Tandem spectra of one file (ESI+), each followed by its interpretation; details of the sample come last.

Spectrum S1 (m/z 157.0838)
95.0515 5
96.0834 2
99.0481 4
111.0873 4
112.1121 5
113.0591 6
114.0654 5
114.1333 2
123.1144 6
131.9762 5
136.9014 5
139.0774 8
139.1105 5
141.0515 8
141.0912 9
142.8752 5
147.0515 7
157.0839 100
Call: Ion formula probably C6H14NaO3+. This scan alone may not settle the call. tR 0.8 min.

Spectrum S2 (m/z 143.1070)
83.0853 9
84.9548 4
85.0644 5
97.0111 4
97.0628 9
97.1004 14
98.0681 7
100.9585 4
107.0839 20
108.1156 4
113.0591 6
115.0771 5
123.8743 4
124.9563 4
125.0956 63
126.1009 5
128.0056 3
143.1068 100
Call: Ion C8H15O2+, likely [M+H]+ of C8H14O2; structure open. Class: Lactones. This scan alone may not settle the call. Confidence 0.80. tR 0.8 min.
Candidates for C8H14O2 [M+H]+, with the chance of each: CCCC1CCCC(=O)O1, p=0.26; gamma-Octanolactone, CCCCC1CCC(=O)O1, p=0.07; 6,7-dimethyloxepan-2-one, CC1CCCC(=O)OC1C, p=0.05; something else, p=0.62
Fragment ions: 83.0853 C6H11+ loss of C2H4O2; 85.0644 C5H9O+ loss of C3H6O; 97.1004 C7H13+ loss of CH2O2; 113.0591 C6H9O2+ loss of C2H6; 125.0956 C8H13O+ loss of H2O; 143.1068 C8H15O2+ (precursor)

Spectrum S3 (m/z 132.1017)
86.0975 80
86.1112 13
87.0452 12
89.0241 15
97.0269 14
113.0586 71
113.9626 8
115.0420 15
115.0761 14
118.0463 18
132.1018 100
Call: The ion is C6H14NO2+. This scan alone may not settle the call. tR 0.9 min.

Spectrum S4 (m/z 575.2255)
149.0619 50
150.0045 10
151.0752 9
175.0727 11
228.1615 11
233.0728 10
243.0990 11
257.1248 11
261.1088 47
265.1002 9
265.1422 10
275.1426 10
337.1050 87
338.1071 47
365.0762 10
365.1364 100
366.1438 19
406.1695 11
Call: Ion C31H36NaO9+, likely [M+Na]+ of C31H36O9; structure open. This scan alone may not settle the call. Confidence 0.74. tR 0.9 min.
Fragment ions: 151.0752 C9H11O2+; 175.0727 C9H12NaO2+; 243.0990 C13H16NaO3+; 261.1088 C13H18NaO4+; 275.1426 C20H19O+

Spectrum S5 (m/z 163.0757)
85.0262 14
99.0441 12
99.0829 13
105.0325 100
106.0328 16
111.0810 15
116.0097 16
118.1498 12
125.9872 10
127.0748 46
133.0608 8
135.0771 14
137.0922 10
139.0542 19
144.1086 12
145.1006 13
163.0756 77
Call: Ion C10H11O2+, likely [M+H]+ of C10H10O2; structure open. tR 0.9 min.

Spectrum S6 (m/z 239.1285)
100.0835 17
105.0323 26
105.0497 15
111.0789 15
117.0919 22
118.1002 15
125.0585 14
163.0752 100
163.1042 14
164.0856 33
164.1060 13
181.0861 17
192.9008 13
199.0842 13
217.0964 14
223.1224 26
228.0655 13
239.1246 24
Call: Ion formula probably C13H19O4+. Much of the strong signal is not assigned to this ion. tR 0.9 min.

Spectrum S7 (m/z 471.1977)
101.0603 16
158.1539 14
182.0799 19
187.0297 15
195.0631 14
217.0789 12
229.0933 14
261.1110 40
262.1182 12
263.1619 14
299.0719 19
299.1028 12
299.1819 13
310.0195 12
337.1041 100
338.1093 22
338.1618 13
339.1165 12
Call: Ion formula probably C24H32NaO8+. This scan alone may not settle the call. Confidence 0.67. tR 1.0 min.
Fragment ions: 101.0603 C5H9O2+; 195.0631 C8H12NaO4+; 262.1182 C13H19NaO4+•; 263.1619 C14H24NaO3+; 299.0719 C11H16NaO8+ loss of C13H16; 337.1041 C18H18NaO5+ loss of C6H14O3

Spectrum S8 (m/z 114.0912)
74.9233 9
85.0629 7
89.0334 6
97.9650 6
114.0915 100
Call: Ion formula probably C6H12NO+. tR 1.0 min.

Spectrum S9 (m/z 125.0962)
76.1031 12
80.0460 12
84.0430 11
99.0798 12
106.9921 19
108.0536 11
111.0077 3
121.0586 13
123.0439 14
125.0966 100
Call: Ion formula probably C8H13O+. This scan alone may not settle the call. tR 1.0 min.

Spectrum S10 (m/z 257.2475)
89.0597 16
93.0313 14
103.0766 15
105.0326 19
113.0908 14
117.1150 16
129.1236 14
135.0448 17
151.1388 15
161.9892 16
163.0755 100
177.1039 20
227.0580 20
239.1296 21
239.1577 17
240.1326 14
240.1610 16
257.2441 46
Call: Ion formula probably C16H33O2+. Much of the strong signal is not assigned to this ion. tR 1.1 min.

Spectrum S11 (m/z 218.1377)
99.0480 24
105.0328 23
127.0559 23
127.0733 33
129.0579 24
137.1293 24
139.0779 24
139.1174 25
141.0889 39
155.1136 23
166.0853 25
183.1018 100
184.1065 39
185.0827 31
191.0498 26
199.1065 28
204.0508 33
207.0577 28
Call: Ion formula probably C10H20NO4+. This scan alone may not settle the call. Much of the strong signal is not assigned to this ion. tR 1.1 min.

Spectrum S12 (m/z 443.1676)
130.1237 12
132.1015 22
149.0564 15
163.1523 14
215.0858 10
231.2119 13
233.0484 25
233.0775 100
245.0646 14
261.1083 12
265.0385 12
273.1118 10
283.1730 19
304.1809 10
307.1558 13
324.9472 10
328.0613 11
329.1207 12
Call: Ion formula probably C22H28NaO8+. This scan alone may not settle the call. Confidence 0.76. tR 1.1 min.
Fragment ions: 149.0564 C7H10NaO2+; 215.0858 C17H11+; 233.0775 C11H14NaO4+; 261.1083 C13H18NaO4+ loss of C9H10O4; 273.1118 C16H17O4+ loss of C6H11NaO4; 304.1809 C20H25NaO+•; 307.1558 C17H23O5+ loss of C5H5NaO3; 329.1207 C13H22NaO8+ loss of C9H6

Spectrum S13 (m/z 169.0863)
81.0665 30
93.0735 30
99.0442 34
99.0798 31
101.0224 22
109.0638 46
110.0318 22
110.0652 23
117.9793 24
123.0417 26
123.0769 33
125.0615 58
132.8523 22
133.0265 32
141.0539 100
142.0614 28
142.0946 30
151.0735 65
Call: Ion C9H13O3+, likely [M+H]+ of C9H12O3; structure open. tR 1.2 min.

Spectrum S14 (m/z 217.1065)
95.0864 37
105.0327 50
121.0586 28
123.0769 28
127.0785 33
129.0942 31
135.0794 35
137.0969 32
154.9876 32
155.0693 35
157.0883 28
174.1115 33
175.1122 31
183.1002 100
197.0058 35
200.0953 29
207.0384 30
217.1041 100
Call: Fragments with one fitting formula: 137.0969 C9H13O+, 95.0864 C7H11+. tR 1.2 min.

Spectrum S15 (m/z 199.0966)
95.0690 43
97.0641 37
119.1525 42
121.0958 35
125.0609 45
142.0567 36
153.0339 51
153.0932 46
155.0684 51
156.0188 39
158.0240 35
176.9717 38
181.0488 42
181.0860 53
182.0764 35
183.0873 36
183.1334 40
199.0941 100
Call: Mass differences fit H2O to 181.0860. tR 1.3 min.

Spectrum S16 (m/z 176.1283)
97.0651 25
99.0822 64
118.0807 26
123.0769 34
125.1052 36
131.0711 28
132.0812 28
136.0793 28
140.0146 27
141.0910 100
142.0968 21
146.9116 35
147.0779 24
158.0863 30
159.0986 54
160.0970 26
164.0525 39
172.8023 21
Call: The ion is C8H18NO3+. Much of the strong signal is not assigned to this ion. tR 1.3 min.

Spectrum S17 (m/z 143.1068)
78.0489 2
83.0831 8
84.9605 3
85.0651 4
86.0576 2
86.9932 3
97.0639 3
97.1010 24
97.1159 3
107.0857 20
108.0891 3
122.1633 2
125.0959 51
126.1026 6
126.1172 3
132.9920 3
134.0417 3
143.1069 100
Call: Ion C8H15O2+, likely [M+H]+ of C8H14O2; structure open. This scan alone may not settle the call. Confidence 0.92. tR 1.3 min.
Candidates for C8H14O2 [M+H]+, with the chance of each: gamma-Octanolactone, CCCCC1CCC(=O)O1, p=0.09; 3,6-Octanedione, CCC(=O)CCC(=O)CC, p=0.04; 6-methylheptane-2,5-dione, CC(=O)CCC(=O)C(C)C, p=0.03; 3-methylheptane-2,6-dione, CC(=O)CCC(C)C(C)=O, p=0.03; 2,5-Octanedione, CCCC(=O)CCC(C)=O, p=0.03; something else, p=0.78
Fragment ions: 85.0651 C5H9O+ loss of C3H6O; 97.0639 C6H9O+ loss of C2H6O; 97.1010 C7H13+ loss of CH2O2; 107.0857 C8H11+ loss of 2 H2O; 125.0959 C8H13O+ loss of H2O; 143.1069 C8H15O2+ (precursor)

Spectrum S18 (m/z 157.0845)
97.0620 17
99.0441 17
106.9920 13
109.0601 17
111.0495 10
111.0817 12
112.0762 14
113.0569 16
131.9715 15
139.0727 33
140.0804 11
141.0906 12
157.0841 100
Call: Ion formula probably C6H14NaO3+. This scan alone may not settle the call. tR 1.4 min.

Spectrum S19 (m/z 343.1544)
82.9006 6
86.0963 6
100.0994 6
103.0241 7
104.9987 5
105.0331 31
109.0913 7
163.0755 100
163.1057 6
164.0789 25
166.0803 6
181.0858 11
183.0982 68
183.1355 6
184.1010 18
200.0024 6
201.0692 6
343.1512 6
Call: Tentatively Di(propylene glycol) dibenzoate, CC(COCC(C)OC(=O)c1ccccc1)OC(=O)c1ccccc1 or a related isomer (C20H22O5, [M+H]+). Confidence 0.58. tR 1.5 min.
Candidates for C20H22O5 [M+H]+, with the chance of each: Di(propylene glycol) dibenzoate, CC(COCC(C)OC(=O)c1ccccc1)OC(=O)c1ccccc1, p=0.29; 2-(2-benzoyloxypropoxy)propyl benzoate, CC(COC(=O)c1ccccc1)OCC(C)OC(=O)c1ccccc1, p=0.20; 3-(3-benzoyloxypropoxy)propyl benzoate, O=C(OCCCOCCCOC(=O)c1ccccc1)c1ccccc1, p=0.10; 3-(2-benzoyloxypropoxy)propyl benzoate, CC(COCCCOC(=O)c1ccccc1)OC(=O)c1ccccc1, p=0.04; something else, p=0.37
Fragment ions: 105.0331 C7H5O+; 163.0755 C10H11O2+ loss of C10H12O3; 181.0858 C10H13O3+ loss of C10H10O2; 343.1512 C20H23O5+ (precursor)

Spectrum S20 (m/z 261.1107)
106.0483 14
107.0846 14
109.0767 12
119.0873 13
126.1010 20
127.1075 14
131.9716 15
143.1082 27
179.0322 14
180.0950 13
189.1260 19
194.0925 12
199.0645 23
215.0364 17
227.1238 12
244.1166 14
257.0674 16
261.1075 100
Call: Fragments with one fitting formula: 109.0767 C6H9N2+. tR 1.5 min.

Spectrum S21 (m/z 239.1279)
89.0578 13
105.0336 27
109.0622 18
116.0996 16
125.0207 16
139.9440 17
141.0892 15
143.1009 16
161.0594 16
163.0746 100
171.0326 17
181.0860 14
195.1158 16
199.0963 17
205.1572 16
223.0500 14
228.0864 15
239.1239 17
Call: Ion C13H19O4+, likely [M+H]+ of C13H18O4; structure open. Much of the strong signal is not assigned to this ion. tR 1.5 min.

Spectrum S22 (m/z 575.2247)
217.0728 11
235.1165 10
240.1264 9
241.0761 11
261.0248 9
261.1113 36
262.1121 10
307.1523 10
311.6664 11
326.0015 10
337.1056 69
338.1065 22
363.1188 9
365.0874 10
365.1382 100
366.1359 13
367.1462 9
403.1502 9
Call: Ion C31H36NaO9+, likely [M+Na]+ of C31H36O9; structure open. This scan alone may not settle the call. Confidence 0.72. tR 1.5 min.
Fragment ions: 235.1165 C10H19O6+; 261.0248 C9H9O9+; 363.1188 C20H20NaO5+; 365.0874 C17H17O9+; 403.1502 C23H24NaO5+ loss of C8H12O4

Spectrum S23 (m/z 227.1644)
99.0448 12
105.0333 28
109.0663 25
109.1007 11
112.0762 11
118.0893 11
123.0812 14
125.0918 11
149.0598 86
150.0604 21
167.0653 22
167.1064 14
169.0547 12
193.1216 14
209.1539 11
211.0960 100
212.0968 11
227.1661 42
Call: Ion formula probably C13H23O3+. Much of the strong signal is not assigned to this ion. tR 1.5 min.

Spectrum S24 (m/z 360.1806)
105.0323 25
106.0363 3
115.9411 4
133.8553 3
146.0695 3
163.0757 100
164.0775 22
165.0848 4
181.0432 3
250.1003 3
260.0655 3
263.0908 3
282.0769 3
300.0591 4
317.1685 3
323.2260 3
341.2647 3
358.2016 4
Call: The ion is C20H26NO5+. This scan alone may not settle the call. Confidence 0.93. tR 1.5 min.
Fragment ions: 163.0757 C10H11O2+ loss of C10H15NO3

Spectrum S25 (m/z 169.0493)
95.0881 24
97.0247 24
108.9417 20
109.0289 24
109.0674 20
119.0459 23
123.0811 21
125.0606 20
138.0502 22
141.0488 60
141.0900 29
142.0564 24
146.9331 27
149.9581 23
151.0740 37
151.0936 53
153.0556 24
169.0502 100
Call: Ion formula probably C8H9O4+. This scan alone may not settle the call. Much of the strong signal is not assigned to this ion. tR 1.7 min.

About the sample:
Sample origin: Homo sapiens
Instrument: maXis
Preparation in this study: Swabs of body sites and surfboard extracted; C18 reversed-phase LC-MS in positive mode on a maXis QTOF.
Sample metadata: material: surfboard surface swab; method: C18 reversed phase, positive mode, maXis
Dataset: Surferbiome Ireland
MassIVE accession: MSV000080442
